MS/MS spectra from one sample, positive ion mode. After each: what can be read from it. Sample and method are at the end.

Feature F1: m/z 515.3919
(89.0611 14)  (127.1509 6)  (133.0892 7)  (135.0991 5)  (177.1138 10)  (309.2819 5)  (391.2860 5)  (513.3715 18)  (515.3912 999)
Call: Ion formula probably C27H56NaO7+. A better scan would help confirm this. RT 7.3 min.

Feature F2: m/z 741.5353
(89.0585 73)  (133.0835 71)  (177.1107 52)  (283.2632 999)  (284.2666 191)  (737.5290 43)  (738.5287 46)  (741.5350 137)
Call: [M+H]+ of C38H76O13; a weak lead is CCCCCCCCCCCCCCCC(=O)OCCOCCOCCOCCOCCOCCOCCOCCOCCOCCOCCO or something close to it. A better scan would help confirm this. Estimated probability 0.70. RT 7.3 min.
Ranked candidates for C38H76O13 [M+H]+: 0.70 CCCCCCCCCCCCCCCC(=O)OCCOCCOCCOCCOCCOCCOCCOCCOCCOCCOCCO; 0.30 not listed
Annotated peaks: 741.5350 C38H77O13+ (precursor); 283.2632 C18H35O2+; 177.1107 C8H17O4+; 89.0585 C4H9O2+

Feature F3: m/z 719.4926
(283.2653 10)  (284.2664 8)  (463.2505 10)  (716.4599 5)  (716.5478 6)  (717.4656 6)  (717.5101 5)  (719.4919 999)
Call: Likely CCCCCCCCCCCCCCCC(=O)OCCOCCOCCOCCOCCOCCOCCOCCOCCOCCO or a close isomer (C36H72O12, [M+Na]+). RT 7.3 min.
